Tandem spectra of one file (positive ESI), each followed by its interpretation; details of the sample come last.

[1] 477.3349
strong (>30%): 477.3345 [C30H46NaO3+ (precursor)]
medium (5-30%): 423.1089 175.1488 [C13H19+] 147.1165 121.0990 149.1342 [C11H17+] 133.1014 [C10H13+] 475.3245
weak (<5%): 93.0698 [C7H9+] 187.1496 [C14H19+] 249.1799 159.1178 [C12H15+] 81.0727 135.1202 145.1041
Interpretation: The ion is C30H46NaO3+. This ion alone may not settle the call. Retention 486 s.

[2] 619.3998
strong (>30%): 147.0452 [C9H7O2+] 321.2412 203.1807 [C15H23+] 437.3426 [C30H45O2+] 189.1654 [C14H21+] 201.1653 [C15H21+]
medium (5-30%): 177.1648 [C13H21+] 165.0562 [C9H9O3+] 409.3474 [C29H45O+] 438.3459 540.0060 175.1492 [C13H19+] 215.1805 [C16H23+] 261.1861 [C17H25O2+] 391.3372 [C29H43+] 322.2443 411.3268 [C28H43O2+] 149.1336 [C11H17+] 135.1181 [C10H15+] 204.1842 133.1020 [C10H13+] 147.1182 [C11H15+] 163.1495 [C12H19+] 191.1808 [C14H23+] 161.1339 [C12H17+] 213.1654 [C16H21+] 247.1705 [C16H23O2+] 119.0868 [C9H11+]
Interpretation: Tentatively 3-O-cis-Coumaroylmaslinic acid, CC1(C)CCC2(C(=O)O)CCC3(C)C(=CCC4C5(C)CC(O)C(OC(=O)C=Cc6ccc(O)cc6)C(C)(C)C5CCC43C)C2C1 or a related isomer (C39H54O6, [M+H]+). Likely class: Prenol lipids. Retention 474 s.
Chance of each structure for C39H54O6 [M+H]+: 3-O-cis-Coumaroylmaslinic acid, CC1(C)CCC2(C(=O)O)CCC3(C)C(=CCC4C5(C)CC(O)C(OC(=O)C=Cc6ccc(O)cc6)C(C)(C)C5CCC43C)C2C1 0.17; CC1CCC2(C(=O)O)CCC3(C)C(=CCC4C5(C)CC(O)C(OC(=O)C=Cc6ccc(O)cc6)C(C)(C)C5CCC43C)C2C1C 0.09; other 0.74

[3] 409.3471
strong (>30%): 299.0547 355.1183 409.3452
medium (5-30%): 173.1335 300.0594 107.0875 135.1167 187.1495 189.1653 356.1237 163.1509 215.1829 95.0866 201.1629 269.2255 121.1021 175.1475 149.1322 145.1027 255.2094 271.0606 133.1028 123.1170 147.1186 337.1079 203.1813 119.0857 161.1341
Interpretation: Tentative composition C29H45O+. This ion alone may not settle the call. Much of the strong signal is not assigned to this ion. Retention 496 s.

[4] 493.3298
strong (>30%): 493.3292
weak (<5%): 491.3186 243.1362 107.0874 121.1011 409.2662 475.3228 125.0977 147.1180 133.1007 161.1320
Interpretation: Tentative composition C30H46NaO4+. Retention 470 s.

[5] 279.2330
strong (>30%): 95.0871 [C7H11+] 81.0719 109.1028 [C8H13+] 67.0564
medium (5-30%): 123.1180 [C9H15+] 121.1020 [C9H13+] 93.0716 79.0562 135.1179 [C10H15+] 91.0562 131.0859 [C10H11+] 107.0869 [C8H11+] 133.1026 [C10H13+] 147.1188 [C11H15+] 137.1330 [C10H17+] 279.2324 [C18H31O2+ (precursor)] 119.0870 [C9H11+] 173.1321 145.1004 96.0903 105.0706 [C8H9+] 149.1340 [C11H17+] 149.0989 82.0764 159.1187
weak (<5%): 161.1337 [C12H17+] 163.1129 [C11H15O+] 223.1678
Interpretation: The ion is C18H31O2+. Likely class: Fatty Acyls. A better scan would help confirm this. Retention 491 s.

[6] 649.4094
strong (>30%): 177.0559 [C10H9O3+] 195.0663 [C10H11O4+]
medium (5-30%): 437.3421 [C30H45O2+] 203.1804 [C15H23+] 189.1649 [C14H21+] 201.1646 [C15H21+] 178.0588 145.0291 [C9H5O2+] 438.3459 177.1646 [C13H21+] 409.3472 [C29H45O+] 261.1864 [C17H25O2+] 215.1806 [C16H23+] 391.3376 [C29H43+] 175.1494 [C13H19+] 411.3271 [C28H43O2+]
weak (<5%): 149.1331 [C11H17+] 135.1179 [C10H15+] 147.1176 [C11H15+] 133.1022 [C10H13+] 163.1492 [C12H19+] 196.0692 119.0866 247.1694 207.1751 235.1704 410.3506 191.1803
Interpretation: Tentatively Eucalyptolic acid, COc1cc(C=CC(=O)OC2C(O)CC3(C)C(CCC4(C)C3CC=C3C5CC(C)(C)CCC5(C(=O)O)CCC34C)C2(C)C)ccc1O or a related isomer (C40H56O7, [M+H]+). Likely class: Prenol lipids. Retention 484 s.

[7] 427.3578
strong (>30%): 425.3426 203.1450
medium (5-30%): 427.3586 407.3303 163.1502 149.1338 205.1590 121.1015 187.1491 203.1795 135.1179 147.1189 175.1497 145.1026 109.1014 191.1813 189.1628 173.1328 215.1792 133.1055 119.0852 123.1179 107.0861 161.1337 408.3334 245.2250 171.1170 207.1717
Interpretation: Tentative composition C29H47O2+. Retention 499 s.

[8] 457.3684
strong (>30%): 189.1650 [C14H21+] 203.1802 [C15H23+] 381.0966 191.1804 [C14H23+] 135.1181 [C10H15+] 163.1483 [C12H19+] 411.3630 [C29H47O+ (loss of CH2O2)] 121.1020 [C9H13+]
medium (5-30%): 119.0867 [C9H11+] 187.1498 [C14H19+] 201.1644 [C15H21+] 147.1171 [C11H15+] 235.1707 [C15H23O2+] 149.1331 [C11H17+] 439.3567 457.3691 [C30H49O3+ (precursor)] 133.1022 [C10H13+] 175.1496 [C13H19+] 95.0878 123.1173 [C9H15+] 249.1861 [C16H25O2+] 161.1325 109.1024 [C8H13+] 204.1843 107.0867 [C8H11+] 382.0980 177.1656 [C13H21+] 190.1684
Interpretation: Tentatively Oleanolic acid, CC1(C)CCC2(C(=O)O)CCC3(C)C(=CCC4C5(C)CCC(O)C(C)(C)C5CCC43C)C2C1 or a related isomer (C30H48O3, [M+H]+). Likely class: Prenol lipids. Retention 494 s.
Chance of each structure for C30H48O3 [M+H]+: Oleanolic acid, CC1(C)CCC2(C(=O)O)CCC3(C)C(=CCC4C5(C)CCC(O)C(C)(C)C5CCC43C)C2C1 0.10; Ursolic acid, CC1CCC2(C(=O)O)CCC3(C)C(=CCC4C5(C)CCC(O)C(C)(C)C5CCC43C)C2C1C 0.10; Katonic acid, CC1(C(=O)O)CCC2(C)CCC3(C)C(=CCC4C5(C)CCC(O)C(C)(C)C5CCC43C)C2C1 0.07; Ursolic acid (Malol), CC1CC(C(=O)O)C2CCC3(C)C(=CCC4C5(C)CCC(O)C(C)(C)C5CCC43C)C2C1C 0.05; Oleanolic Acid (Caryophyllin), CC1(C)CC(C(=O)O)C2CCC3(C)C(=CCC4C5(C)CCC(O)C(C)(C)C5CCC43C)C2C1 0.05; other 0.63

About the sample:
Source given for the study: food metagenome
Instrument: maXis
Sample: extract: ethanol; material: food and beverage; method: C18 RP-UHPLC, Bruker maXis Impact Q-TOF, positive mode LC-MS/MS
Data set: Global Foodomics dataset 3500
